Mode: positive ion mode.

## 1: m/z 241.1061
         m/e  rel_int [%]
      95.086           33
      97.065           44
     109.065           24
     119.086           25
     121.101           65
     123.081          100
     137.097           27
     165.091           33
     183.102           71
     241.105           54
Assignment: Neutral losses: C5H8O4 to 109.065. By mass alone: 119.086 C9H11+, 109.065 C7H9O+, 97.065 C6H9O+, 95.086 C7H11+. No confident formula. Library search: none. Elutes at 107 s.

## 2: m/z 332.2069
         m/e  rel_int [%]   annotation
      70.066           23     C4H8N+
      74.097           58    C4H12N+
      84.081           29    C5H10N+
      86.097           22    C5H12N+
      97.065           25     C6H9O+
     123.081           24
     127.040           35    C6H7O3+
     169.087           45   C9H13O3+
     173.129           29
     332.207          100  precursor
Assignment: Ion formula probably C16H30NO6+. Elutes at 119 s.

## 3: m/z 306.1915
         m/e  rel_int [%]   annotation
      83.050           26     C5H7O+
      97.065           31     C6H9O+
     109.065           33     C7H9O+
     115.076           24   C6H11O2+
     127.039          100    C6H7O3+
     145.050           53    C6H9O4+
     167.071           31   C9H11O3+
     169.086           46
     185.081           27
     253.108           23
Assignment: C14H28NO6+; most likely C14H24O6 as [M+NH4]+. No structure assigned. Elutes at 106 s.

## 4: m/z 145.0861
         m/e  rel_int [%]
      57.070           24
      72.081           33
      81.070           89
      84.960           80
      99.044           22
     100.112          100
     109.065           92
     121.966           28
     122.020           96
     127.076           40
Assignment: C7H13O3+; most likely C7H12O3 as [M+H]+. No structure assigned. Some main peaks are unassigned, so the spectrum may be mixed. Elutes at 96 s.

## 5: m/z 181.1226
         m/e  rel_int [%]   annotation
      72.081           14
      95.086           10     C7H11+
     107.086            6     C8H11+
     113.964           21
     121.101           18
     123.081          100
     123.117            6     C9H15+
     124.084            8
     131.975            7
     181.123            6  precursor
Assignment: C11H17O2+; most likely C11H16O2 as [M+H]+. No structure assigned. A better scan would help confirm this. Elutes at 188 s.

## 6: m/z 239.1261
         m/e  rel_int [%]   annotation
      89.060           50    C4H9O2+
     121.102           11
     123.081           21
     125.021           56  C4H6NaO3+
     133.086           17   C6H13O3+
     133.101           10    C10H13+
     135.081           11    C9H11O+
     139.076           21   C8H11O2+
     181.085           19
     239.126          100  precursor
Assignment: C11H20NaO4+; most likely C11H20O4 as [M+Na]+. No structure assigned. Elutes at 95 s.

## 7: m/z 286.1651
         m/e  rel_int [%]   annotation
      97.065           55     C6H9O+
     109.065           62     C7H9O+
     111.044           76    C6H7O2+
     113.060          100    C6H9O2+
     123.081           78
     125.060           55    C7H9O2+
     127.076           40   C7H11O2+
     167.107           40  C10H15O2+
     169.086           74   C9H13O3+
     183.102           36  C10H15O3+
Assignment: C14H24NO5+; most likely C14H20O5 as [M+NH4]+. No structure assigned. A better scan would help confirm this. Elutes at 159 s.

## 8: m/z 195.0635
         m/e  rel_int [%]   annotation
      89.060          100    C4H9O2+
     109.065           35     C7H9O+
     131.951           20
     133.086           19
     135.044           23    C8H7O2+
     137.060           22    C8H9O2+
     149.962           26
     172.953           19
     172.978           18
     195.063           36  precursor
Assignment: Ion formula probably C8H12NaO4+. This ion alone may not settle the call. Elutes at 102 s.

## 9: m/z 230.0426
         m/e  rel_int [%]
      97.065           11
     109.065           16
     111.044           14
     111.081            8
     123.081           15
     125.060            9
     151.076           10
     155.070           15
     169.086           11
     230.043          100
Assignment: Ion formula probably C10H9NNaO4+. This ion alone may not settle the call. Elutes at 115 s.

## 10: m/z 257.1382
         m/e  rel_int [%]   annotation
      97.065          100     C6H9O+
     101.060           44    C5H9O2+
     107.086           46     C8H11+
     109.065           45     C7H9O+
     111.044           40    C6H7O2+
     111.081           38    C7H11O+
     123.081           35
     153.091           75   C9H13O2+
     181.086           41  C10H13O3+
     241.107           56  C12H17O5+
Assignment: C13H21O5+; most likely C13H20O5 as [M+H]+. No structure assigned. Elutes at 142 s.

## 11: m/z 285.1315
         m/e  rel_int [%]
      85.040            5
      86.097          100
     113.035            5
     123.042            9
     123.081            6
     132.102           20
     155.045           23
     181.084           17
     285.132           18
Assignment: By mass alone: 132.102 C6H14NO2+, 113.035 C4H5N2O2+, 86.097 C5H12N+, 85.040 C3H5N2O+. Often a marker: 86.097 (leucine or isoleucine immonium); isomers are possible. No confident formula. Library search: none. Elutes at 102 s.

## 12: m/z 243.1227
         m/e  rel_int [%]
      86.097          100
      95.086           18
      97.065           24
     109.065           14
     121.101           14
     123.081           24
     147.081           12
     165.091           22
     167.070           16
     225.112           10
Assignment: Neutral losses: H2O to 225.112, C6H10O4 to 97.065. By mass alone: 109.065 C7H9O+, 97.065 C6H9O+, 95.086 C7H11+, 86.097 C5H12N+. Often a marker: 86.097 (leucine or isoleucine immonium); isomers are possible. No confident formula. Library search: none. Elutes at 103 s.

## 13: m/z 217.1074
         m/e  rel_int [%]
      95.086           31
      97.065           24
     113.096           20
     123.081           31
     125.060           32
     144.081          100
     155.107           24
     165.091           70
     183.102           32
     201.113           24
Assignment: The ion is C10H17O5+. This ion alone may not settle the call. Elutes at 110 s.

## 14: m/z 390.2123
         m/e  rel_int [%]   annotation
      97.065           52     C6H9O+
      99.044           45    C5H7O2+
     101.060           40    C5H9O2+
     109.065           50     C7H9O+
     111.044           28    C6H7O2+
     111.081           27    C7H11O+
     113.060           34    C6H9O2+
     123.081           68
     149.024          100    C8H5O3+
     169.086           90   C9H13O3+
Assignment: C18H32NO8+; most likely C18H28O8 as [M+NH4]+. No structure assigned. Elutes at 184 s.

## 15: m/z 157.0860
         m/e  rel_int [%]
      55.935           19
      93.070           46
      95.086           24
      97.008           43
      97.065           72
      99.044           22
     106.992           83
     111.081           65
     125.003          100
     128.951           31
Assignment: C8H13O3+; most likely C8H12O3 as [M+H]+. No structure assigned. Some main peaks are unassigned, so the spectrum may be mixed. Elutes at 142 s.

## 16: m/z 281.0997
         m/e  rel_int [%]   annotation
      97.065           27     C6H9O+
     109.065           25     C7H9O+
     111.044           19    C6H7O2+
     113.060           24    C6H9O2+
     121.102           17
     123.081           53
     137.097           18
     151.076           19   C9H11O2+
     193.123           19
     281.100          100  precursor
Assignment: C12H18NaO6+; most likely C12H18O6 as [M+Na]+. No structure assigned. Elutes at 181 s.

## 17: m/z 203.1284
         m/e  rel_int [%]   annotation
      97.065           36     C6H9O+
      99.081           24    C6H11O+
     109.065          100     C7H9O+
     111.044           17    C6H7O2+
     121.102           28
     123.081           42
     139.076           26   C8H11O2+
     149.096           23   C10H13O+
     167.107           37  C10H15O2+
     169.086           76   C9H13O3+
Assignment: C10H19O4+; most likely C10H18O4 as [M+H]+. No structure assigned. Elutes at 122 s.

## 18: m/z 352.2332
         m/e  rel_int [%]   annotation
      59.050           22     C3H7O+
      85.065           21     C5H9O+
      95.086           22     C7H11+
      97.065           64     C6H9O+
      99.044           42    C5H7O2+
     101.060           51    C5H9O2+
     111.081           25    C7H11O+
     113.060          100    C6H9O2+
     121.102           18
     123.081           46
Assignment: C16H34NO7+; most likely C16H30O7 as [M+NH4]+. No structure assigned. Elutes at 182 s.

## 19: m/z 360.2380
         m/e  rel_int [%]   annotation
      74.097           47
      97.065           69     C6H9O+
      99.044           34    C5H7O2+
     101.060           36    C5H9O2+
     109.065           53     C7H9O+
     113.060           31    C6H9O2+
     115.076           33   C6H11O2+
     123.081           56
     139.076           29   C8H11O2+
     169.086          100   C9H13O3+
Assignment: The ion is C18H34NO6+. A better scan would help confirm this. Elutes at 178 s.

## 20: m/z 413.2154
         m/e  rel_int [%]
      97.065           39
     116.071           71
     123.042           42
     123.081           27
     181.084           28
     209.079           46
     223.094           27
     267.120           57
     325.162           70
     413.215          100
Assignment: By mass alone: 116.071 C5H10NO2+, 97.065 C6H9O+. No confident formula. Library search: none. Elutes at 177 s.

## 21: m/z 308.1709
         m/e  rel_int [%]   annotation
      97.065          100     C6H9O+
     101.060           59    C5H9O2+
     109.065           75     C7H9O+
     113.060           75    C6H9O2+
     115.076           97   C6H11O2+
     123.081           52
     125.021           37
     125.060           31    C7H9O2+
     169.086           33   C9H13O3+
     207.100           56
Assignment: Ion formula probably C13H26NO7+. Elutes at 145 s.

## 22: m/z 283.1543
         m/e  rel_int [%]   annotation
      74.097            6
      95.086           13     C7H11+
      97.065           22     C6H9O+
     101.060           10    C5H9O2+
     111.044           10    C6H7O2+
     115.076           24   C6H11O2+
     123.081          100
     124.084            8
     125.060           10    C7H9O2+
     283.153            8  precursor
Assignment: C15H23O5+; most likely C15H22O5 as [M+H]+. No structure assigned. Elutes at 132 s.

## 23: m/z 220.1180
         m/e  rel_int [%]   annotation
      97.065           56     C6H9O+
     111.081           22    C7H11O+
     121.101           38
     123.081           28
     129.091           51   C7H13O2+
     149.096           33
     167.071           23   C9H11O3+
     167.107          100
     185.081           57   C9H13O4+
     185.118           32
Assignment: C9H18NO5+; most likely C9H14O5 as [M+NH4]+. No structure assigned. Elutes at 93 s.

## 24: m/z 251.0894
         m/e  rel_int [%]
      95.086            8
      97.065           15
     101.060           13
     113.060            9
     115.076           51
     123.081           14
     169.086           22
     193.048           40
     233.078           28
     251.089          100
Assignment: Neutral losses: H2O to 233.078. By mass alone: 115.076 C6H11O2+, 113.060 C6H9O2+, 101.060 C5H9O2+, 97.065 C6H9O+, 95.086 C7H11+. No confident formula. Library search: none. Elutes at 111 s.

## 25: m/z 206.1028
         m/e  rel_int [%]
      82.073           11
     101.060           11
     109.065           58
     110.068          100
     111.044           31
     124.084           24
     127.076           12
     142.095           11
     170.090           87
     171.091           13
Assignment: Ion formula probably C8H16NO5+. This spectrum alone may not be enough to confirm it. Some main peaks are unassigned, so the spectrum may be mixed. Elutes at 97 s.

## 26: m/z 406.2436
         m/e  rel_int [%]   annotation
      95.086           24     C7H11+
      97.065          100     C6H9O+
      99.044           44    C5H7O2+
     101.060           36    C5H9O2+
     109.065           39     C7H9O+
     111.081           26    C7H11O+
     113.060           41    C6H9O2+
     115.076           41   C6H11O2+
     123.081           49
     169.086           25   C9H13O3+
Assignment: C19H36NO8+; most likely C19H32O8 as [M+NH4]+. No structure assigned. Elutes at 192 s.

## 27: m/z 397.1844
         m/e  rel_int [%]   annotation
      95.086           31     C7H11+
      97.065          100     C6H9O+
      99.044           63    C5H7O2+
     101.060           46    C5H9O2+
     113.060           30    C6H9O2+
     115.076           44   C6H11O2+
     123.081           58
     209.079           37 C9H14NaO4+
     267.121           31 C12H20NaO5+
     397.184           54  precursor
Assignment: C18H30NaO8+; most likely C18H30O8 as [M+Na]+. No structure assigned. This ion alone may not settle the call. Elutes at 177 s.

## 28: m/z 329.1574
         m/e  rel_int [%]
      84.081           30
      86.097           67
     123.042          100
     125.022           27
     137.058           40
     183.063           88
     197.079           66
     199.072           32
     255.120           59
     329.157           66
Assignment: By mass alone: 86.097 C5H12N+, 84.081 C5H10N+. Often a marker: 86.097 (leucine or isoleucine immonium), 84.081 (lysine or pipecolate immonium); isomers are possible. No confident formula. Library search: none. Elutes at 120 s.

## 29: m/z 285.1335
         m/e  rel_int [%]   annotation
      97.065           71     C6H9O+
     101.060           29    C5H9O2+
     109.065           27     C7H9O+
     115.076           27   C6H11O2+
     121.065           56     C8H9O+
     121.101           33
     123.081          100
     125.060           31    C7H9O2+
     153.055           30    C8H9O3+
     249.149           38
Assignment: Ion formula probably C14H21O6+. Elutes at 193 s.

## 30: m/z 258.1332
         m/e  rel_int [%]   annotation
      95.086           12     C7H11+
      97.065           22     C6H9O+
     101.060           63    C5H9O2+
     109.065           46     C7H9O+
     109.101           17     C8H13+
     123.081           20
     137.097           17
     139.076           12   C8H11O2+
     165.091            9  C10H13O2+
     169.086          100   C9H13O3+
Assignment: Ion formula probably C12H20NO5+. Elutes at 126 s.

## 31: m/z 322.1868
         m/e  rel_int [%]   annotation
      95.086           34     C7H11+
      97.065          100     C6H9O+
      99.044           53    C5H7O2+
     101.060           55    C5H9O2+
     109.065           30     C7H9O+
     115.076           61   C6H11O2+
     123.081           66
     125.060           28    C7H9O2+
     169.086           32   C9H13O3+
     181.086           26
Assignment: C14H28NO7+; most likely C14H24O7 as [M+NH4]+. No structure assigned. Elutes at 139 s.

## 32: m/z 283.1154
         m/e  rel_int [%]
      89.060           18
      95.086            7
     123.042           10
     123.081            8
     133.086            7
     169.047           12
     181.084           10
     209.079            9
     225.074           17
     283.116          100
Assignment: By mass alone: 133.086 C6H13O3+, 95.086 C7H11+, 89.060 C4H9O2+. Often a marker: 133.086 (polyethylene glycol unit), 89.060 (polyethylene glycol unit); isomers are possible. No confident formula. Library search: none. Elutes at 107 s.

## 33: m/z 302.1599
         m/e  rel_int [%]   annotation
      74.097           39
     101.060           63    C5H9O2+
     103.039           70    C4H7O3+
     111.044           42    C6H7O2+
     121.101           45
     127.076          100   C7H11O2+
     139.112           51    C9H15O+
     167.107           50  C10H15O2+
     169.086           63   C9H13O3+
     185.118           59  C10H17O3+
Assignment: Ion formula probably C14H24NO6+. Elutes at 123 s.

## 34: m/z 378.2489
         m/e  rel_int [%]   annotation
      95.086           20     C7H11+
      97.065          100     C6H9O+
      99.044           49    C5H7O2+
     101.060           34    C5H9O2+
     111.081           33    C7H11O+
     113.060           25    C6H9O2+
     115.076           23   C6H11O2+
     123.081           54
     125.060           22    C7H9O2+
     139.076           29   C8H11O2+
Assignment: C18H36NO7+; most likely C18H32O7 as [M+NH4]+. No structure assigned. Elutes at 167 s.

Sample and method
Organism or sample type: Mus musculus
Instrument: Q Exactive
Preparation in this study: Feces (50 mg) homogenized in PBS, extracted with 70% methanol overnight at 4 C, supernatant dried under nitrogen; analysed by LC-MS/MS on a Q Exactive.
Material: feces
Treatment: mono-colonized with Bacteroides uniformis
Title: Mono-Colonized GF Reporter Mice
